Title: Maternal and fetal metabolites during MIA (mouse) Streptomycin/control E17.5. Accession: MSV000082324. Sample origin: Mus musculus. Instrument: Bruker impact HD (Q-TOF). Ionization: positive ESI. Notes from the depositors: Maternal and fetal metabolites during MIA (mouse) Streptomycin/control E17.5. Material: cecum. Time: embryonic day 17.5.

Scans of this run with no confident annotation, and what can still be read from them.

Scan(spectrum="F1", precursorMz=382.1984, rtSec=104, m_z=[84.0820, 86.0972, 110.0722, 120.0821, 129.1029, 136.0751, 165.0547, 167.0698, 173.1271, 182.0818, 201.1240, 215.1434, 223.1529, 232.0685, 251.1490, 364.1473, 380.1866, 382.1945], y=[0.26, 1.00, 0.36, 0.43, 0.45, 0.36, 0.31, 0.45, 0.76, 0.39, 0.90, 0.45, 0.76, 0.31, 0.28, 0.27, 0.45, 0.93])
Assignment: Ion C18H28N3O6+, likely [M+H]+ of C18H27N3O6; structure open. This scan alone may not settle the call.
Structure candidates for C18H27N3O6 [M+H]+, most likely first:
  Ser-Ile-Tyr, CCC(C)C(NC(=O)C(N)CO)C(=O)NC(Cc1ccc(O)cc1)C(=O)O, p=0.08
  Ser-Leu-Tyr, CC(C)CC(NC(=O)C(N)CO)C(=O)NC(Cc1ccc(O)cc1)C(=O)O, p=0.08
  Thr-Val-Tyr, CC(C)C(NC(=O)C(N)C(C)O)C(=O)NC(Cc1ccc(O)cc1)C(=O)O, p=0.06
  CC(C)CC(NC(=O)C(O)CN)C(=O)NC(Cc1ccc(O)cc1)C(=O)O, p=0.05
  Leu-Ser-Tyr, CC(C)CC(N)C(=O)NC(CO)C(=O)NC(Cc1ccc(O)cc1)C(=O)O, p=0.03
  not listed, p=0.70

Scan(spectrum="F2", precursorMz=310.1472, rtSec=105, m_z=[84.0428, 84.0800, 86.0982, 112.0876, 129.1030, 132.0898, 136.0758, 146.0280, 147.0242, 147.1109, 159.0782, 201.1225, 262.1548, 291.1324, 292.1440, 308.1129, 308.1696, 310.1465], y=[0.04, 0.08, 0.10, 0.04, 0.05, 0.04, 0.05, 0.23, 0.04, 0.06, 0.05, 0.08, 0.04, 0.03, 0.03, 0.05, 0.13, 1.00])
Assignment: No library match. Formula: undetermined. Low-mass fragments fit 129.1030 C6H13N2O+, 84.0800 C5H10N+.

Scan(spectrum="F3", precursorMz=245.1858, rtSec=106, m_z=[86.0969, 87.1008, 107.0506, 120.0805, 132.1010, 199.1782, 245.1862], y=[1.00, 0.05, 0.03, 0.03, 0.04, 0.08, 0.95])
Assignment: Ion C12H25N2O3+, likely [M+H]+ of C12H24N2O3; structure open. This scan alone may not settle the call.
Structure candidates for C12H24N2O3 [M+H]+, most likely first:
  Leucylleucine, CC(C)CC(N)C(=O)NC(CC(C)C)C(=O)O, p=0.09
  H-Leu-Ile-OH, CCC(C)C(NC(=O)C(N)CC(C)C)C(=O)O, p=0.06
  H-Ile-Leu-OH, CCC(C)C(N)C(=O)NC(CC(C)C)C(=O)O, p=0.04
  Isoleucylisoleucine, CCC(C)C(N)C(=O)NC(C(=O)O)C(C)CC, p=0.03
  not listed, p=0.78

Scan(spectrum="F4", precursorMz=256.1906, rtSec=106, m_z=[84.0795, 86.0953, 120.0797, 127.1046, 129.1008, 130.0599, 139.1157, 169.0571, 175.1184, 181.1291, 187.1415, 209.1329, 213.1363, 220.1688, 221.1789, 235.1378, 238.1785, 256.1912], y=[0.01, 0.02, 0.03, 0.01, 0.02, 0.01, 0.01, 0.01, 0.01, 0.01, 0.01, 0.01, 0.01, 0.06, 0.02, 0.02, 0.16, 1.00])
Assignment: Fragment formulas: 238.1785 C14H24NO2+, 220.1688 C14H22NO+, 120.0797 C8H10N+, 86.0953 C5H12N+. Ion C14H26NO3+, likely [M+H]+ of C14H25NO3; structure open.

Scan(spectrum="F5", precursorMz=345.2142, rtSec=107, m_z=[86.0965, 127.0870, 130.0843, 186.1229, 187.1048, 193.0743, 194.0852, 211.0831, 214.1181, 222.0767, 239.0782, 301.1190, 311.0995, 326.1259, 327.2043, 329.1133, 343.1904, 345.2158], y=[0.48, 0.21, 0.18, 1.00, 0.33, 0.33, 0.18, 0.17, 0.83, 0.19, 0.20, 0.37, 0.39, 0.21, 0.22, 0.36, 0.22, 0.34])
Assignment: Tentative composition C15H29N4O5+. The call may need more than this one scan.

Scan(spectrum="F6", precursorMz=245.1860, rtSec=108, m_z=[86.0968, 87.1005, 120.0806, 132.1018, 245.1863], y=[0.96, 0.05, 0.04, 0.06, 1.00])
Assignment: Fragments: 132.1018 C6H14NO2+, 120.0806 C8H10N+, 86.0968 C5H12N+. [M+H]+ of C12H24N2O3; probably H-Ile-Leu-OH, CCC(C)C(N)C(=O)NC(CC(C)C)C(=O)O or a near isomer.
Structure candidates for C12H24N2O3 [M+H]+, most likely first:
  Leucylleucine, CC(C)CC(N)C(=O)NC(CC(C)C)C(=O)O, p=0.30
  H-Leu-Ile-OH, CCC(C)C(NC(=O)C(N)CC(C)C)C(=O)O, p=0.08
  H-Ile-Leu-OH, CCC(C)C(N)C(=O)NC(CC(C)C)C(=O)O, p=0.06
  Isoleucylisoleucine, CCC(C)C(N)C(=O)NC(C(=O)O)C(C)CC, p=0.04
  not listed, p=0.52

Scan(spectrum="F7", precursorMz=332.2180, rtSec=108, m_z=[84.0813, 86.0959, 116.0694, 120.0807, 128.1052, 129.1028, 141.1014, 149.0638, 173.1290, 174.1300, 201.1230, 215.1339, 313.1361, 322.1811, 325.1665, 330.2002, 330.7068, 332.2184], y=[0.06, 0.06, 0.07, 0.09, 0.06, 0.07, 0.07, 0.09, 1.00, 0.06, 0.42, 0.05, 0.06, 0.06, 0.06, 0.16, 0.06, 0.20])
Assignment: Ion C15H30N3O5+, likely [M+H]+ of C15H29N3O5; structure open.
Structure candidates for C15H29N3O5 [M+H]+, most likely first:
  Ser-Leu-Leu, CC(C)CC(NC(=O)C(CC(C)C)NC(=O)C(N)CO)C(=O)O, p=0.14
  Thr-Val-Leu, CC(C)CC(NC(=O)C(NC(=O)C(N)C(C)O)C(C)C)C(=O)O, p=0.10
  Ser-Ile-Ile, CCC(C)C(NC(=O)C(NC(=O)C(N)CO)C(C)CC)C(=O)O, p=0.10
  Ser-Ile-Leu, CCC(C)C(NC(=O)C(N)CO)C(=O)NC(CC(C)C)C(=O)O, p=0.09
  Ser-Leu-Ile, CCC(C)C(NC(=O)C(CC(C)C)NC(=O)C(N)CO)C(=O)O, p=0.06
  not listed, p=0.51

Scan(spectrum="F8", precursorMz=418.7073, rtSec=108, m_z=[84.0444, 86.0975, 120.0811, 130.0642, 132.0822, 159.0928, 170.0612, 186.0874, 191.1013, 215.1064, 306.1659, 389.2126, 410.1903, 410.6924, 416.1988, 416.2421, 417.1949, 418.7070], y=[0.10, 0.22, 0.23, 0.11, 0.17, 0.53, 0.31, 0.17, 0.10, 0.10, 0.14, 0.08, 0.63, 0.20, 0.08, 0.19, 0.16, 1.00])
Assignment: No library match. Formula: undetermined. Low-mass fragments fit 132.0822 C9H10N+, 120.0811 C8H10N+, 86.0975 C5H12N+.

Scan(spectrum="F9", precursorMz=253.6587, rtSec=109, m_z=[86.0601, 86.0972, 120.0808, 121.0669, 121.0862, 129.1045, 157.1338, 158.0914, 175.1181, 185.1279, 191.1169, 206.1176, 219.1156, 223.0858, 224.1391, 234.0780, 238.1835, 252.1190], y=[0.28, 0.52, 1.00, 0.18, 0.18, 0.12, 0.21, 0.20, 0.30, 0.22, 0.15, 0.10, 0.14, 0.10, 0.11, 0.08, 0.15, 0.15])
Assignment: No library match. Formula: undetermined.

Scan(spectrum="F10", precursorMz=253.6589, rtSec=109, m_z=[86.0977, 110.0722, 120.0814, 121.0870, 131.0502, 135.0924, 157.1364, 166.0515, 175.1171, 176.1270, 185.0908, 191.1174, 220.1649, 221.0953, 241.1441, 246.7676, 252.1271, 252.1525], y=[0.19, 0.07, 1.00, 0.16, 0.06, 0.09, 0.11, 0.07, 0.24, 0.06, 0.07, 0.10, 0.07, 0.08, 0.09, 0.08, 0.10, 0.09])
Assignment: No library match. Formula: undetermined.

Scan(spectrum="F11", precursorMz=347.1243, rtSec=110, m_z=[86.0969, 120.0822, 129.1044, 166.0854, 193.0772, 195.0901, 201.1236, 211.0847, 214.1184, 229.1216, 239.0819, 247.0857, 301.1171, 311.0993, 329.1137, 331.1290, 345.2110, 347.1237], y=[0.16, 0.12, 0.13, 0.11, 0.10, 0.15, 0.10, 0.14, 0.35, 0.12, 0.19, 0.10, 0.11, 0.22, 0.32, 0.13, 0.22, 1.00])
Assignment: Assigned ions: 329.1137 C17H17N2O5+, 301.1171 C16H17N2O4+, 239.0819 C14H11N2O2+, 229.1216 C15H17O2+, 166.0854 C9H12NO2+, 86.0969 C5H12N+. Tentative composition C17H19N2O6+.
Structure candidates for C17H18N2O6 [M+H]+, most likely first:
  Nifedipine, COC(=O)C1=C(C)NC(C)=C(C(=O)OC)C1c1ccccc1[N+](=O)[O-], p=0.25
  not listed, p=0.75

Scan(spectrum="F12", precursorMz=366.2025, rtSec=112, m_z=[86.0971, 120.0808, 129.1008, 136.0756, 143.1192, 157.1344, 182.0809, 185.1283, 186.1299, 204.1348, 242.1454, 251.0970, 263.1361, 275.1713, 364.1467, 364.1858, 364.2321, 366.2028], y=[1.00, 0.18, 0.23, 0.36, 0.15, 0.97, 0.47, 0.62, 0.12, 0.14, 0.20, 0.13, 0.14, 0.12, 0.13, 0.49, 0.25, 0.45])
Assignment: Main product ions: 185.1283 C9H17N2O2+, 182.0809 C9H12NO3+, 157.1344 C8H17N2O+, 136.0756 C8H10NO+, 120.0808 C8H10N+, 86.0971 C5H12N+. Tentative composition C18H28N3O5+.
Structure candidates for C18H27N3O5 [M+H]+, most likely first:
  Leu-Ala-Tyr, CC(C)CC(N)C(=O)NC(C)C(=O)NC(Cc1ccc(O)cc1)C(=O)O, p=0.14
  Ile-Ala-Tyr, CCC(C)C(N)C(=O)NC(C)C(=O)NC(Cc1ccc(O)cc1)C(=O)O, p=0.09
  Ala-Leu-Tyr, CC(C)CC(NC(=O)C(C)N)C(=O)NC(Cc1ccc(O)cc1)C(=O)O, p=0.08
  Ala-Ile-Tyr, CCC(C)C(NC(=O)C(C)N)C(=O)NC(Cc1ccc(O)cc1)C(=O)O, p=0.04
  not listed, p=0.65

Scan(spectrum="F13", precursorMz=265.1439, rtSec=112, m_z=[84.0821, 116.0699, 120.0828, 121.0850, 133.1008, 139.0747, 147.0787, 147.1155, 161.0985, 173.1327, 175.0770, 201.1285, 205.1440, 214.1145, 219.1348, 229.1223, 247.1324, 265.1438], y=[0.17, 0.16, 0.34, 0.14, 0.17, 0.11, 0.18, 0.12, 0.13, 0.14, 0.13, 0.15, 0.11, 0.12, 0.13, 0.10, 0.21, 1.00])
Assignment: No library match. Formula: undetermined. Neutral losses: H2O to 247.1324, 2 H2O to 229.1223, CH2O2 + H2O to 201.1285, C5H8O4 to 133.1008. Low-mass fragments fit 173.1327 C13H17+, 116.0699 C5H10NO2+, 84.0821 C5H10N+.

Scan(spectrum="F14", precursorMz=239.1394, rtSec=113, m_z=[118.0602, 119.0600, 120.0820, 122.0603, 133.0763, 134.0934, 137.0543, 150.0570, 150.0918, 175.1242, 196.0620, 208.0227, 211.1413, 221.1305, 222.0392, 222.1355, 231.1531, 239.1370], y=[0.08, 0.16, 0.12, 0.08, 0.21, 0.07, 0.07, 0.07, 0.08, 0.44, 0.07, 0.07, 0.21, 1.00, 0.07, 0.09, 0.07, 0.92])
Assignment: Main product ions: 175.1242 C11H15N2+, 133.0763 C8H9N2+. Tentative composition C12H19N2O3+.

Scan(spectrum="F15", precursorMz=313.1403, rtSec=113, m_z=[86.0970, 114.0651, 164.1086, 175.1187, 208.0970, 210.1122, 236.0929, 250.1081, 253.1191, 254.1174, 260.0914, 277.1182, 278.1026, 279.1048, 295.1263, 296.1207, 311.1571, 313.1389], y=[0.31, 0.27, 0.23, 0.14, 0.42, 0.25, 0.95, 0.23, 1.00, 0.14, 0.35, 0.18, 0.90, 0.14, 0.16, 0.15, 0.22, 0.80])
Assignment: Main product ions: 278.1026 C14H16NO5+, 253.1191 C12H17N2O4+, 236.0929 C12H14NO4+. Tentative composition C14H21N2O6+.

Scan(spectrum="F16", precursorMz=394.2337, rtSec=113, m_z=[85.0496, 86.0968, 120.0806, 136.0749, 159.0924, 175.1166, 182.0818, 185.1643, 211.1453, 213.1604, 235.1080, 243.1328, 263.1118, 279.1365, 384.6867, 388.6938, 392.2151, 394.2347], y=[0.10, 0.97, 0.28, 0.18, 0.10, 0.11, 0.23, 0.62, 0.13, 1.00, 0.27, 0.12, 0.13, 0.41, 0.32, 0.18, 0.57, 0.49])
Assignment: Tentative composition C20H32N3O5+. The call may need more than this one scan.

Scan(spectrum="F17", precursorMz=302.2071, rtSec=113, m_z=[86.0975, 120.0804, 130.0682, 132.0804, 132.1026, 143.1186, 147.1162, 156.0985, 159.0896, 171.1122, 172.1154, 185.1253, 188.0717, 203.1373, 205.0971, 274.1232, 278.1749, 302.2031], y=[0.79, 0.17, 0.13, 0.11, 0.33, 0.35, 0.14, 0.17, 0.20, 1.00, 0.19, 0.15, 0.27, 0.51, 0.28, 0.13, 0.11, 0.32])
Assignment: Ion C14H28N3O4+, likely [M+H]+ of C14H27N3O4; structure open. This scan alone may not settle the call.
Structure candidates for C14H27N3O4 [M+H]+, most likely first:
  Ala-Leu-Val, CC(C)CC(NC(=O)C(C)N)C(=O)NC(C(=O)O)C(C)C, p=0.16
  Ala-Ile-Val, CCC(C)C(NC(=O)C(C)N)C(=O)NC(C(=O)O)C(C)C, p=0.08
  Ala-Val-Leu, CC(C)CC(NC(=O)C(NC(=O)C(C)N)C(C)C)C(=O)O, p=0.03
  not listed, p=0.73

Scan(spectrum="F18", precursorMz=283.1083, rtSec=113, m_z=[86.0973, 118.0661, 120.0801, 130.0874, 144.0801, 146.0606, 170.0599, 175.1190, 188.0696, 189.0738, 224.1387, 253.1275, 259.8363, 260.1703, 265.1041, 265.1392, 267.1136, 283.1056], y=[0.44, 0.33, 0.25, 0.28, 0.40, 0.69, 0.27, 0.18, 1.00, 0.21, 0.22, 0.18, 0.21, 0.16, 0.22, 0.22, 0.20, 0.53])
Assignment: Assigned ions: 188.0696 C11H10NO2+, 170.0599 C11H8NO+, 146.0606 C9H8NO+, 144.0801 C10H10N+, 120.0801 C8H10N+, 118.0661 C8H8N+. Ion C16H15N2O3+, likely [M+H]+ of C16H14N2O3; structure open.

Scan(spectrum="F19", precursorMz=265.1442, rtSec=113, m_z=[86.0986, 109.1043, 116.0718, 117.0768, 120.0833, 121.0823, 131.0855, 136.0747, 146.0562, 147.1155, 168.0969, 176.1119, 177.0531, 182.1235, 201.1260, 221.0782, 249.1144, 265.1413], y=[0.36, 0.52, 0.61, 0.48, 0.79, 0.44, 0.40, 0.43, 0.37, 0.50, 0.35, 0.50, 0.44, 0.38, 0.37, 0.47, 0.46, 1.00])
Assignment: Main product ions: 201.1260 C14H17O+, 131.0855 C10H11+. Tentative composition C15H21O4+. Much of the strong signal is not assigned to this ion.

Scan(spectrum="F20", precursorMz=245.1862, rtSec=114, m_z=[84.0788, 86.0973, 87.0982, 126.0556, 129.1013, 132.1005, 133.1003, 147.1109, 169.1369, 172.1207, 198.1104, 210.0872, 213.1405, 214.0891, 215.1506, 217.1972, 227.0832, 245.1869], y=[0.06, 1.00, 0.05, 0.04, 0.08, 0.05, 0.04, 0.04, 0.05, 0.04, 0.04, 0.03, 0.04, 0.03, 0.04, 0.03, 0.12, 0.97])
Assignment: Ion C12H25N2O3+, likely [M+H]+ of C12H24N2O3; structure open. This scan alone may not settle the call.
Structure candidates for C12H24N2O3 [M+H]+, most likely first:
  Leucylleucine, CC(C)CC(N)C(=O)NC(CC(C)C)C(=O)O, p=0.09
  H-Leu-Ile-OH, CCC(C)C(NC(=O)C(N)CC(C)C)C(=O)O, p=0.06
  H-Ile-Leu-OH, CCC(C)C(N)C(=O)NC(CC(C)C)C(=O)O, p=0.04
  Isoleucylisoleucine, CCC(C)C(N)C(=O)NC(C(=O)O)C(C)CC, p=0.03
  not listed, p=0.78

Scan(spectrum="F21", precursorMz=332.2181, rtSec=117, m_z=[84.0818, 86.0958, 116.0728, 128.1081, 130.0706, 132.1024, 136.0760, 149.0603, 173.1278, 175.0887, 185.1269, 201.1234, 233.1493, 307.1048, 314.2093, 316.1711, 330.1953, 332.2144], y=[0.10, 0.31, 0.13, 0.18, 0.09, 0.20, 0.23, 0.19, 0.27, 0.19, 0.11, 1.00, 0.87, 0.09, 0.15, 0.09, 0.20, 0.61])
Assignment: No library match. Candidate ion formulas, none certain: C15H30N3O5+ (69% of fragment height). Low-mass fragments fit 128.1081 C7H14NO+, 86.0958 C5H12N+, 84.0818 C5H10N+.

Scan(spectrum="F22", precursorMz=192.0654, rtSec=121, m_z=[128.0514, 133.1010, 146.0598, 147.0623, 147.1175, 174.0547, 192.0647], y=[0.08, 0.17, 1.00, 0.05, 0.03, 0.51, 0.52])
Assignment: Fragments: 174.0547 C10H8NO2+, 146.0598 C9H8NO+. [M+H]+ of C10H9NO3; a weak lead is (2-oxo-2,3-dihydro-1H-indol-3-yl)acetic acid, O=C(O)CC1C(O)=Nc2ccccc21 or something close to it.
Structure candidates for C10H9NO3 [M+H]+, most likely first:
  (2-oxo-2,3-dihydro-1H-indol-3-yl)acetic acid, O=C(O)CC1C(O)=Nc2ccccc21, p=0.39
  4-hydroxy-1,2-dihydroquinoline-2-carboxylic acid, O=C(O)C1C=C(O)c2ccccc2N1, p=0.03
  not listed, p=0.58

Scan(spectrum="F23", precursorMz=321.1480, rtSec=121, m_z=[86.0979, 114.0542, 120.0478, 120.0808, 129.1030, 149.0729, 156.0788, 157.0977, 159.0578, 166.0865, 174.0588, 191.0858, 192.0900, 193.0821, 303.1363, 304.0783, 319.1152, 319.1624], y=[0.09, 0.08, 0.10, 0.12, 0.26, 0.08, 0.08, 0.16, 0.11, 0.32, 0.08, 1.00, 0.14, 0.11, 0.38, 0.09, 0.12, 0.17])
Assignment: Peaks explained: 303.1363 C13H23N2O4S+, 191.0858 C7H15N2O2S+, 166.0865 C9H12NO2+, 157.0977 C7H13N2O2+, 129.1030 C6H13N2O+, 120.0808 C8H10N+. Tentative composition C13H25N2O5S+.

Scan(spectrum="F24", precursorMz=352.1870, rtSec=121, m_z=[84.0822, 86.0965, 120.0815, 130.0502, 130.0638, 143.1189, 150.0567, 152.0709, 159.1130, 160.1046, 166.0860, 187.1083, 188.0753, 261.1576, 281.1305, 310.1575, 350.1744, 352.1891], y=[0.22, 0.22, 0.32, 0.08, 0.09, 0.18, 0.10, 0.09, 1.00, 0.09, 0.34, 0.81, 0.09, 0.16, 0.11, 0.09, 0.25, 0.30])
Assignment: Fragment formulas: 187.1083 C8H15N2O3+, 166.0860 C9H12NO2+, 159.1130 C7H15N2O2+. Ion C17H26N3O5+, likely [M+H]+ of C17H25N3O5; structure open.
Structure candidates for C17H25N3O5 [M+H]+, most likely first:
  Ser-Val-Phe, CC(C)C(NC(=O)C(N)CO)C(=O)NC(Cc1ccccc1)C(=O)O, p=0.32
  CC(C)C(NC(=O)C(O)CN)C(=O)NC(Cc1ccccc1)C(=O)O, p=0.12
  not listed, p=0.56

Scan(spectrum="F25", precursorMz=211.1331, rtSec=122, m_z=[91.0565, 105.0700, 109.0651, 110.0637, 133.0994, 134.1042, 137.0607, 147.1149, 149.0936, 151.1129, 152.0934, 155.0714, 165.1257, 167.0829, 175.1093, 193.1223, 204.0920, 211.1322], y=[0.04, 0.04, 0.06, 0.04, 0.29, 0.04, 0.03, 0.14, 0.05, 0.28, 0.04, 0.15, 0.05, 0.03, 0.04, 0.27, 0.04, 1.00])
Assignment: Composition C12H19O3+; not identified further. This scan alone may not settle the call.
